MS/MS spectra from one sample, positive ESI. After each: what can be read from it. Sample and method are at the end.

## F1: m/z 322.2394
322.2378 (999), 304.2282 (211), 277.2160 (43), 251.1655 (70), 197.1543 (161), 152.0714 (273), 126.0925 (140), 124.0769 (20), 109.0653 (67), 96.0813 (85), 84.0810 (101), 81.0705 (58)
C19H32NO3+; most likely C19H31NO3 as [M+H]+. No structure assigned. RT 9.3 min.

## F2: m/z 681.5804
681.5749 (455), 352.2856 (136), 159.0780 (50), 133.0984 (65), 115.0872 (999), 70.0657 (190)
[M+H]+ of C40H76N2O6; a weak lead is CCCCCCCCCCCCCC(CC(=O)NC(CCCN)C(=O)O)OC(=O)CC(O)CCCCCCCC1CC1CCCCCC or something close to it. RT 22.9 min.
Chance of each structure for C40H76N2O6 [M+H]+: CCCCCCCCCCCCCC(CC(=O)NC(CCCN)C(=O)O)OC(=O)C(O)CCCCCCCCC1CC1CCCCCC (30%); CCCCCCCCCCCCCC(CC(=O)NC(CCCN)C(=O)O)OC(=O)CC(O)CCCCCCCC1CC1CCCCCC (24%); other (46%)

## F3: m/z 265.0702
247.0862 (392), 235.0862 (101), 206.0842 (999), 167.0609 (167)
Ion formula C12H10N4NaO2+; adduct and structure open. Another ion of the same compound would help confirm this. RT 5.4 min.

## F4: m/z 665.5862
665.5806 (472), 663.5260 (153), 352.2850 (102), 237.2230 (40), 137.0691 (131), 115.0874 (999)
[M+H]+ of C40H76N2O5; a weak lead is CCCCCCCCCC=CCCCCCCCC(=O)OC(CCCCCCCC)CCCCCCC(=O)NC(CCCN)C(=O)O or something close to it. Class: Carboxylic acids and derivatives. RT 20.5 min.
Chance of each structure for C40H76N2O5 [M+H]+: CCCCCCCCCCCCCC(CC(=O)NC(CCCN)C(=O)O)OC(=O)CCCCCCCCCC1CC1CCCCCC (22%); CCCCCCCCCC=CCCCCCCCC(=O)OC(CCCCCCCC)CCCCCCC(=O)NC(CCCN)C(=O)O (10%); other (68%)

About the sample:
Species: Burkholderia multivorans
MS platform: impact II
This injection: strain: ATCC17616; extract: ethyl acetate; medium: LB; treatment: untreated control; time: 24 h
Title: Molecular Networking Example Dataset - Burkholderia LB
Accession: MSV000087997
